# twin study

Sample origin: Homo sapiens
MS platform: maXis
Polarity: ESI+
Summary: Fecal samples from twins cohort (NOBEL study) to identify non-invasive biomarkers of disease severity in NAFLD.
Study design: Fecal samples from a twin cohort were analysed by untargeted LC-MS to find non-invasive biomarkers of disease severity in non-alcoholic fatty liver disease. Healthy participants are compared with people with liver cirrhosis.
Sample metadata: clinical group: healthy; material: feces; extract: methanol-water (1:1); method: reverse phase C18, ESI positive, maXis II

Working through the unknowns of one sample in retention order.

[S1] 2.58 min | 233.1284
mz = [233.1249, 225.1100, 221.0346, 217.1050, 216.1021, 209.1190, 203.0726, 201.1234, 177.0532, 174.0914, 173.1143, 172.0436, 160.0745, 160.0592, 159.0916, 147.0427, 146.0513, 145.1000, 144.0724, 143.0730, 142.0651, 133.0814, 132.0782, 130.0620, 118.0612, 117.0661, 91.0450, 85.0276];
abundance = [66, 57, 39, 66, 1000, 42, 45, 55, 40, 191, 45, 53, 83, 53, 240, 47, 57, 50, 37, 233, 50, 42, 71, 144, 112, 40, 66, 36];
ann = ["C13H17N2O2+ precursor", "", "", "", "C13H14NO2+ (NH3 lost)", "", "", "", "", "C11H12NO+ (C2H5NO lost)", "", "", "C10H10NO+ (C3H7NO lost)", "", "C10H11N2+ tryptophan immonium", "C9H7O2+ (C4H10N2 lost)", "", "C11H13+ (C2H4N2O2 lost)", "", "C10H9N+•", "C10H8N+ (C3H9NO2 lost)", "", "", "", "", "C4H9N2O2+ (C9H8 lost)", "", ""]
Assignment: Likely Tryptophan ethyl ester, CCOC(=O)C(N)Cc1c[nH]c2ccccc12 (C13H16N2O2, [M+H]+). Confidence 0.80.
Chance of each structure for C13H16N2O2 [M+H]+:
  Tryptophan ethyl ester, CCOC(=O)C(N)Cc1c[nH]c2ccccc12 80%
  none of these 20%

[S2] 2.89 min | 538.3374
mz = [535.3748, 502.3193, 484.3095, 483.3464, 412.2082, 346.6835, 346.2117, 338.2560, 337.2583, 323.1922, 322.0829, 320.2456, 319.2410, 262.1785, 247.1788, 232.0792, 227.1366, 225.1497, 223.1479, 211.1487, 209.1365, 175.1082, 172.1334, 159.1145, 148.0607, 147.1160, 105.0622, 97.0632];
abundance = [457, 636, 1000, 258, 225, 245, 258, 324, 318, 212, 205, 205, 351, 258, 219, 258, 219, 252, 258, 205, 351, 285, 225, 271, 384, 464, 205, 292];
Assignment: Tentative composition C29H48NO8+.

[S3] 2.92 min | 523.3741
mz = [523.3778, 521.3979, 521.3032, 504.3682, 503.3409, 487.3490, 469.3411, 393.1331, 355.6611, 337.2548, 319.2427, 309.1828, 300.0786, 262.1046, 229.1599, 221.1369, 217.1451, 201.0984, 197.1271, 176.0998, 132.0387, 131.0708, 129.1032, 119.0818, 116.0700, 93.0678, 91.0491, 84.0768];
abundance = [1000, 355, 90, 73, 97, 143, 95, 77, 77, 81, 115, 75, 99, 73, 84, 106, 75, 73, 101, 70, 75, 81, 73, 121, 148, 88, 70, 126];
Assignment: Precursor loses 2 H2O to 487.3490, 3 H2O to 469.3411. Fragments with one fitting formula: 116.0700 C5H10NO2+. Formula: undetermined. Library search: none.

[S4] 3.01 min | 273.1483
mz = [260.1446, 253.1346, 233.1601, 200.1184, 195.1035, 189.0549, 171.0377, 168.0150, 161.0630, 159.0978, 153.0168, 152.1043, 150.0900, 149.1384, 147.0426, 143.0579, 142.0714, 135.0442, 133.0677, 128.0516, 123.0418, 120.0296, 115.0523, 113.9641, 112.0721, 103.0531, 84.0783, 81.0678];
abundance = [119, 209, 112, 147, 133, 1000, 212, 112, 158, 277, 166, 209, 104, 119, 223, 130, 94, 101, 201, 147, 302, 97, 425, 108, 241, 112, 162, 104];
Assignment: Likely formula C17H20O3 ([M+H]+, ion C17H21O3+). Some main peaks are unassigned, so the spectrum may be mixed.

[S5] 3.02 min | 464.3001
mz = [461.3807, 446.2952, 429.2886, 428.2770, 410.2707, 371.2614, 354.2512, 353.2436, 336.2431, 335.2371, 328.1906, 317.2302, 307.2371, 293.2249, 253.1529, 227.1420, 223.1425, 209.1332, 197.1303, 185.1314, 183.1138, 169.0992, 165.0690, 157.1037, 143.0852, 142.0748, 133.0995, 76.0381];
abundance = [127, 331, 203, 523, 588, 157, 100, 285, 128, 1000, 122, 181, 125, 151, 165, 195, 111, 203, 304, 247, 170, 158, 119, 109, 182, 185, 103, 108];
ann = ["", "", "", "C26H38NO4+ (2 H2O lost)", "", "", "", "C24H33O2+ (C2H9NO4 lost)", "", "C24H31O+ (C2H11NO5 lost)", "", "C17H33O5+ (C9H9NO lost)", "", "", "", "C16H19O+", "", "", "C15H17+", "C14H17+", "", "C13H13+", "C13H9+", "", "C11H11+", "", "C10H13+", "C2H6NO2+"]
Assignment: Tentatively 7-oxo-glycodeoxycholate, CC(CCC(=O)NCC(=O)O)C1CCC2C3C(=O)CC4CC(O)CCC4(C)C3CC(O)C12C or a related isomer (C26H41NO6, [M+H]+). Class: Steroids and steroid derivatives. Confidence 0.50.
Chance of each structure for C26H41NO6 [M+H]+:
  7-oxo-glycodeoxycholate, CC(CCC(=O)NCC(=O)O)C1CCC2C3C(=O)CC4CC(O)CCC4(C)C3CC(O)C12C 44%
  none of these 56%

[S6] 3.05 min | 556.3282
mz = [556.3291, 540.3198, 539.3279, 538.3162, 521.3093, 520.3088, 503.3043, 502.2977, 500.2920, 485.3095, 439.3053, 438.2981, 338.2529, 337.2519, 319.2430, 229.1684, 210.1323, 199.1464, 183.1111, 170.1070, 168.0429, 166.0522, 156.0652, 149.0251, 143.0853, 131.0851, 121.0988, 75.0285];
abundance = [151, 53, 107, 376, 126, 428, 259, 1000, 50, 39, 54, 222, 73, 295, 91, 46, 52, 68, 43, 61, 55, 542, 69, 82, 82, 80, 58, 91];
ann = ["C29H50NO7S+ precursor", "", "C29H49NO6S+•", "C29H48NO6S+ (H2O lost)", "", "C29H46NO5S+ (2 H2O lost)", "", "C29H44NO4S+ (3 H2O lost)", "", "", "", "", "", "C21H37OS+", "C21H35S+", "", "C8H20NO5+", "C15H19+", "", "", "C11H6NO+", "C5H12NO3S+", "C7H10NO3+", "", "C11H11+", "C10H11+", "", ""]
Assignment: Likely formula C29H49NO7S ([M+H]+, ion C29H50NO7S+). Class: Steroids and steroid derivatives. Confidence 0.80.
Chance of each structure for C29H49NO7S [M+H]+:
  CC(CCC(=O)N1CCCC1CS(=O)(=O)O)C1CCC2C3C(O)CC4CC(O)CCC4(C)C3CC(O)C12C 23%
  CC(CCC(=O)N1CCCC(S(=O)(=O)O)C1)C1CCC2C3C(O)CC4CC(O)CCC4(C)C3CC(O)C12C 7%
  CC(CCC(=O)N1CCC(S(=O)(=O)O)CC1)C1CCC2C3C(O)CC4CC(O)CCC4(C)C3CC(O)C12C 5%
  CC(CCC(=O)NC(CCS(C)=O)C(=O)O)C1CCC2C3C(O)CC4CC(O)CCC4(C)C3CC(O)C12C (in silico) 5%
  none of these 60%

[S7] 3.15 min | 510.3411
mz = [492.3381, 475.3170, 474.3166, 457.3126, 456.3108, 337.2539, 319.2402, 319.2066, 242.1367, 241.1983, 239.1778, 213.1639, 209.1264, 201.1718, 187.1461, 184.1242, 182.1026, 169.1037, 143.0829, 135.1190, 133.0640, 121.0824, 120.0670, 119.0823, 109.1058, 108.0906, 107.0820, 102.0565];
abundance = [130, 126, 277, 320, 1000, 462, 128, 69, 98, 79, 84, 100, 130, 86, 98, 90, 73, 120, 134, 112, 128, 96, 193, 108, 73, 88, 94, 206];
ann = ["", "", "C28H44NO5+ (2 H2O lost)", "", "C28H42NO4+ (3 H2O lost)", "C17H37O6+ (C11H11NO lost)", "", "", "C12H20NO4+", "", "C18H23+", "C16H21+", "", "", "C14H19+", "", "", "", "", "", "C9H9O+", "", "", "", "", "", "", ""]
Assignment: Tentatively Thr-CA, CC(O)C(NC(=O)CCC(C)C1CCC2C3C(O)CC4CC(O)CCC4(C)C3CC(O)C12C)C(=O)O or a related isomer (C28H47NO7, [M+H]+). Class: Steroids and steroid derivatives. Confidence 0.66.
Chance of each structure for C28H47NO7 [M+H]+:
  CC(CCC(=O)NC(CCO)C(=O)O)C1CCC2C3C(O)CC4CC(O)CCC4(C)C3CC(O)C12C (in silico) 12%
  Thr-CA, CC(O)C(NC(=O)CCC(C)C1CCC2C3C(O)CC4CC(O)CCC4(C)C3CC(O)C12C)C(=O)O 7%
  COC(=O)C(CO)NC(=O)CCC(C)C1CCC2C3C(O)CC4CC(O)CCC4(C)C3CC(O)C12C (in silico) 4%
  none of these 77%

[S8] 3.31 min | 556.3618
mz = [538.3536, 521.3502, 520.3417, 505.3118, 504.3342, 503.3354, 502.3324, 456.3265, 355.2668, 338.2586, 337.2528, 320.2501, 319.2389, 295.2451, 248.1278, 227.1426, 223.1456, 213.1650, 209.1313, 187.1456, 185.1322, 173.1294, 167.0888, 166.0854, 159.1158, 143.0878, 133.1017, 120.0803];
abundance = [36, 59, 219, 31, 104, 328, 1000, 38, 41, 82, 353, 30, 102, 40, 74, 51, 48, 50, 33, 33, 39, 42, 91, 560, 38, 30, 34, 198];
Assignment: The ion is C33H50NO6+.

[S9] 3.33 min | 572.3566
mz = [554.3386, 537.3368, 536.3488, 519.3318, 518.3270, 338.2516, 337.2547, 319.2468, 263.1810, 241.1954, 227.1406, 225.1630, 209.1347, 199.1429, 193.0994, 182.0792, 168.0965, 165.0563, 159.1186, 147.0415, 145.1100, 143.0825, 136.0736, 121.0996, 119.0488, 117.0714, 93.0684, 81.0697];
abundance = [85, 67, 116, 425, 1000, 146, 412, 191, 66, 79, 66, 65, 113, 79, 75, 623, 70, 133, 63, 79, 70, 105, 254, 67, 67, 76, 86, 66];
ann = ["", "", "", "", "C33H44NO4+ (3 H2O lost)", "C16H36NO6+", "C17H37O6+", "C17H35O5+", "", "", "C16H19O+", "C17H21+", "", "", "C15H13+", "C9H12NO3+", "", "C12H7N+•", "", "", "", "", "C8H10NO+", "C9H13+", "C8H7O+", "", "C7H9+", "C6H9+"]
Assignment: [M+H]+ of C33H49NO7; probably Tyr-CA, CC(CCC(=O)NC(Cc1ccc(O)cc1)C(=O)O)C1CCC2C3C(O)CC4CC(O)CCC4(C)C3CC(O)C12C or a near isomer. Class: Steroids and steroid derivatives. Confidence 0.84.
Chance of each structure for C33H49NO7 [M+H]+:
  Tyr-CA, CC(CCC(=O)NC(Cc1ccc(O)cc1)C(=O)O)C1CCC2C3C(O)CC4CC(O)CCC4(C)C3CC(O)C12C 31%
  none of these 69%

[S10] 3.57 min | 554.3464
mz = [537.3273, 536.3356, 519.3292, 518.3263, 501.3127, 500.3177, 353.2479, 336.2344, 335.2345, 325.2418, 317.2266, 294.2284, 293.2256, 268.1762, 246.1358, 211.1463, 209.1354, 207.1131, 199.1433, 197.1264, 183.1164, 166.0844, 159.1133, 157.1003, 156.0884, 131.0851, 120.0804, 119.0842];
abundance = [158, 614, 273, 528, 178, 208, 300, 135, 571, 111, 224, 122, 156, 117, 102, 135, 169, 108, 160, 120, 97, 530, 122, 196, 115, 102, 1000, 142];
ann = ["", "C33H46NO5+ (H2O lost)", "C33H45NO4+•", "C33H44NO4+ (2 H2O lost)", "", "", "C24H33O2+", "C16H34NO6+", "C24H31O+", "", "C24H29+", "", "C22H29+", "", "", "C16H19+", "", "", "", "", "C14H15+", "C9H12NO2+", "", "C12H13+", "", "C10H11+", "C8H10N+", "C9H11+"]
Assignment: Likely formula C33H47NO6 ([M+H]+, ion C33H48NO6+). Class: Steroids and steroid derivatives. Confidence 0.82.
Chance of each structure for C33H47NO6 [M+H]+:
  CC(CCC(=O)NC(Cc1ccccc1)C(=O)O)C1CCC2C3C(=O)CC4CC(O)CCC4(C)C3CC(O)C12C (in silico) 16%
  none of these 84%

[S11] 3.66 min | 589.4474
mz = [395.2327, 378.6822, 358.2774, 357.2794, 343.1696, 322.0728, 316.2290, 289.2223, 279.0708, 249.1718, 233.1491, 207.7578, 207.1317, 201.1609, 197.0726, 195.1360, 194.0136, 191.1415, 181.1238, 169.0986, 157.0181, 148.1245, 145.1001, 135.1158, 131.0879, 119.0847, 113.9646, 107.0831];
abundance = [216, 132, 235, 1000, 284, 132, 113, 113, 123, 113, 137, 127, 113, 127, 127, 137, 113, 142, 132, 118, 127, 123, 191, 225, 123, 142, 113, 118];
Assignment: Tentative composition C36H61O6+. Some main peaks are unassigned, so the spectrum may be mixed.

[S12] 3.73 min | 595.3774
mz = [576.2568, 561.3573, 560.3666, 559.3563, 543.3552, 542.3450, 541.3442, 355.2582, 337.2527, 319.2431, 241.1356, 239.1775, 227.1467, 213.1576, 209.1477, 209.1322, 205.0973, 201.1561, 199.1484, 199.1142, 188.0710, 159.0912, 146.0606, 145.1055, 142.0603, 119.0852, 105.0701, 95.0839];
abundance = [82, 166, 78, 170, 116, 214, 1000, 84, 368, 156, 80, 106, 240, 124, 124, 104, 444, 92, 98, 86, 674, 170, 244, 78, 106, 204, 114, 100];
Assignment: [M+H]+ of C35H50N2O6; best candidate, uncertain: Trp-CA, CC(CCC(=O)NC(Cc1c[nH]c2ccccc12)C(=O)O)C1CCC2C3C(O)CC4CC(O)CCC4(C)C3CC(O)C12C.

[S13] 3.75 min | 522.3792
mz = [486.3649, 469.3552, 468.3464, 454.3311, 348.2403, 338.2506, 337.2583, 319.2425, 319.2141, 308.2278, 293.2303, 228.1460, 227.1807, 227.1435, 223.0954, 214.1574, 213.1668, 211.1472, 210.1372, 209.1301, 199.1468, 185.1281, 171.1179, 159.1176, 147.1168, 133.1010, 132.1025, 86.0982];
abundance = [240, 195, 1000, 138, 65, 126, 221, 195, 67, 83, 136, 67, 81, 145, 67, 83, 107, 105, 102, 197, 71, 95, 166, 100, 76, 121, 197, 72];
ann = ["", "C30H47NO3+•", "C30H46NO3+ (3 H2O lost)", "C29H44NO3+ (CH8O3 lost)", "", "C16H36NO6+ (C14H16 lost)", "C17H37O6+ (C13H15N lost)", "", "", "", "C15H33O5+", "", "", "", "C12H15O4+", "C15H20N+", "", "C16H19+", "", "C16H17+", "C15H19+", "", "", "", "C11H15+", "C10H13+", "", ""]
Assignment: Tentatively COC(=O)C(NC(=O)CCC(C)C1CCC2C3C(O)CC4CC(O)CCC4(C)C3CC(O)C12C)C(C)C or a related isomer (C30H51NO6, [M+H]+). Class: Steroids and steroid derivatives. Confidence 0.51.
Chance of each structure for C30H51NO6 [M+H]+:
  COC(=O)C(NC(=O)CCC(C)C1CCC2C3C(O)CC4CC(O)CCC4(C)C3CC(O)C12C)C(C)C 25%
  Ile-CA, CCC(C)C(NC(=O)CCC(C)C1CCC2C3C(O)CC4CC(O)CCC4(C)C3CC(O)C12C)C(=O)O 7%
  CC(CCC(=O)NCCCCCC(=O)O)C1CCC2C3C(O)CC4CC(O)CCC4(C)C3CC(O)C12C 6%
  Leucocholic acid, CC(C)CC(NC(=O)CCC(C)C1CCC2C3C(O)CC4CC(O)CCC4(C)C3CC(O)C12C)C(=O)O 6%
  none of these 56%

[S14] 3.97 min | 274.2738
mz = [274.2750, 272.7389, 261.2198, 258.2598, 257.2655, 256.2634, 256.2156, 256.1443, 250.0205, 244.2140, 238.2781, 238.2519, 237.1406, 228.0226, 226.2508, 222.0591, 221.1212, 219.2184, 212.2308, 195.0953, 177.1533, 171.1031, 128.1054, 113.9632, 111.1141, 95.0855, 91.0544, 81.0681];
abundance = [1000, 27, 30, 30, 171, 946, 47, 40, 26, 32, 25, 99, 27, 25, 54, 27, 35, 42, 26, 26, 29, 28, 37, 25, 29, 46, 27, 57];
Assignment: Precursor loses H2O to 256.2634, 2 H2O to 238.2519. Tentative formulas, best first: C16H36NO2+ (score 0.84, explains 39%). If right, neutral C16H35NO2, [M+H]+. Assuming C16H36NO2+: fragments: 256.2634 C16H34NO+, 238.2519 C16H32N+, 226.2508 C15H32N+, 95.0855 C7H11+. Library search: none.

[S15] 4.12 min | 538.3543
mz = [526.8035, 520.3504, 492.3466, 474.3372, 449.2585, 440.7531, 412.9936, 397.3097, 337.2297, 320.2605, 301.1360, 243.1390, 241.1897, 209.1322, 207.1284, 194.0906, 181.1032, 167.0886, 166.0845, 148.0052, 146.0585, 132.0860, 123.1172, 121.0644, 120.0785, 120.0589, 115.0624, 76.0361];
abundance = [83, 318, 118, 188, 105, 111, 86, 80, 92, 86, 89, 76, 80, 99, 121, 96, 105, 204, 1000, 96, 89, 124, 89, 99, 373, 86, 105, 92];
ann = ["", "", "C32H46NO3+ (CH2O2 lost)", "C32H44NO2+ (CH2O2 + H2O lost)", "", "", "", "C27H41O2+ (C6H7NO3 lost)", "", "", "", "", "", "C16H17+", "", "", "", "", "C9H12NO2+", "", "C9H8NO+", "", "C9H15+", "C8H9O+", "", "", "", ""]
Assignment: Likely formula C33H47NO5 ([M+H]+, ion C33H48NO5+). Class: Steroids and steroid derivatives. A better scan would help confirm this. Confidence 0.81.
Chance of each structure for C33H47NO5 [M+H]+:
  CC(CCC(=O)NC(Cc1ccccc1)C(=O)O)C1CCC2C3CCC4CC(O)CCC4(C)C3CC(=O)C12C (in silico) 14%
  none of these 86%
